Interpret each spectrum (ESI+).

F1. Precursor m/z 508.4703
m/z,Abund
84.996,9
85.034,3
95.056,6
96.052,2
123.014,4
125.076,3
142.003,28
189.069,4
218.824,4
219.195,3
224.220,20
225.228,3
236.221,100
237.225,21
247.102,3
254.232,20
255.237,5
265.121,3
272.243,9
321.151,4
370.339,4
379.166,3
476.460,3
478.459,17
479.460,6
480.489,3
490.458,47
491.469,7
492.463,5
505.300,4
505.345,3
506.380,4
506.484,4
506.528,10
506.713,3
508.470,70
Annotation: Losses from the precursor: H2O to 490.458, CH2O to 478.459. No confident formula. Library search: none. RT = 8.9 min

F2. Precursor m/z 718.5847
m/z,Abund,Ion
95.056,4,
123.092,3,
145.026,3,
149.109,4,
211.130,4,
218.142,3,
254.233,3,
254.267,5,
266.268,23,
267.272,5,
272.245,10,
279.173,3,
284.282,22,
285.280,4,C18H37O2+
321.248,6,
322.254,3,
339.259,5,
340.258,4,
383.262,3,
401.277,4,
414.296,31,
415.296,25,
416.306,7,
417.314,4,
520.500,7,
521.513,3,
538.518,69,C34H68NO3+ loss of C6H12O6
539.516,21,C38H67O+ loss of C2H13NO8
540.535,7,C34H70NO3+ loss of C6H10O6
556.528,100,C34H70NO4+ loss of C6H10O5
557.532,37,
558.541,3,
697.551,3,
697.593,3,
715.566,5,
716.533,4,
Annotation: Tentatively the lipid HexCer 34:0;O3 (C40H79NO9, [M+H]+). Confidence 0.68. RT = 8.9 min

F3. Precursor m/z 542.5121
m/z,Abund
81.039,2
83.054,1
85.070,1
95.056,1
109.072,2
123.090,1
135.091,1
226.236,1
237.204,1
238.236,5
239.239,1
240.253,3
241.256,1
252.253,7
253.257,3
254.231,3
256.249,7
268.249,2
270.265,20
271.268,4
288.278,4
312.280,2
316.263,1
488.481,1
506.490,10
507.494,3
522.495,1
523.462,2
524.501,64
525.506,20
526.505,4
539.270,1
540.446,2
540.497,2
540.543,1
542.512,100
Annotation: Losses from the precursor: H2O to 524.501, 2 H2O to 506.490. No confident formula. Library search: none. RT = 8.9 min

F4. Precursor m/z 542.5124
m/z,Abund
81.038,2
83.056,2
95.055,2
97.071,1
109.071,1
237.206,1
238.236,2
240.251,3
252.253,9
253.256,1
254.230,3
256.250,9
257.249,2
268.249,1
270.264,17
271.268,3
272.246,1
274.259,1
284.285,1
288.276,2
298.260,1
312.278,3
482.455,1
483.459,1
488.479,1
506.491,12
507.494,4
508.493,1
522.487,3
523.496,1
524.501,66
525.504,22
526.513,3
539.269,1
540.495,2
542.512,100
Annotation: Losses from the precursor: H2O to 524.501, 2 H2O to 506.491. No confident formula. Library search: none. RT = 9.0 min

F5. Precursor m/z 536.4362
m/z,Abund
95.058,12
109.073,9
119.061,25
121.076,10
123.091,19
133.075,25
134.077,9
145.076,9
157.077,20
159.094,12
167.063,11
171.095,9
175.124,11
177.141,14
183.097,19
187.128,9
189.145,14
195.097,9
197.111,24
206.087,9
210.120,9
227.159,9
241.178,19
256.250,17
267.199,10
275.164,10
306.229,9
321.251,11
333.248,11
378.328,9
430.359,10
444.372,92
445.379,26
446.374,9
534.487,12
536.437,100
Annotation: Small ions: 145.076 C9H9N2+, 121.076 C7H9N2+. No confident formula. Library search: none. RT = 9.0 min

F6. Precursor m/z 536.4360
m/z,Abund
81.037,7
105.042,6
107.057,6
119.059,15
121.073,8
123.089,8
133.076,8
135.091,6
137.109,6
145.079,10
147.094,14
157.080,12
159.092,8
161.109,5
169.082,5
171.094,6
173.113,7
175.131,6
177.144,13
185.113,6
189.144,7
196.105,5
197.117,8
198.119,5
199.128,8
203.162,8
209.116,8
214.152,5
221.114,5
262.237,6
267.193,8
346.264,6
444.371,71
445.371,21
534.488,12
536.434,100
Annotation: Small ions: 133.076 C8H9N2+. No confident formula. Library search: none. RT = 9.0 min

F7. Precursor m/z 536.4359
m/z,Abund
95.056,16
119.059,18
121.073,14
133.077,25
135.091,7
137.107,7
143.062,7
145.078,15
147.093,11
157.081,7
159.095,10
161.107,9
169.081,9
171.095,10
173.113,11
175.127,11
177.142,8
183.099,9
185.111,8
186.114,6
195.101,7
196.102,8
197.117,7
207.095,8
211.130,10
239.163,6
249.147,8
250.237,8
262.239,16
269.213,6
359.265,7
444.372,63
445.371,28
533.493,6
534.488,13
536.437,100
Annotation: Losses from the precursor: C3H9NO2 to 445.371. Small ions: 161.107 C10H13N2+, 137.107 C8H13N2+. No confident formula. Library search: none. RT = 9.0 min

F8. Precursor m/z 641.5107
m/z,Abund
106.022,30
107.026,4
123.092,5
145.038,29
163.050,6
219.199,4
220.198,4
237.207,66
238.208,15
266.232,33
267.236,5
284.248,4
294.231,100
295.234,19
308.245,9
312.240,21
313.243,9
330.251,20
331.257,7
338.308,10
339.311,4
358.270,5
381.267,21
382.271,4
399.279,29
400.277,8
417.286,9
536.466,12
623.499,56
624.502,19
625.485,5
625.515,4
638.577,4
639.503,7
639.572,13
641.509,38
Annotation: Losses from the precursor: H2O to 623.499. Small ions: 123.092 C7H11N2+. No confident formula. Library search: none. RT = 9.1 min

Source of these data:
Sample origin: Homo sapiens
Mass spectrometer: maXis
Material: feces on swab
Treatment: storage in 100% ethanol
Title: 20200205 FecalKit LCMS Evaluation
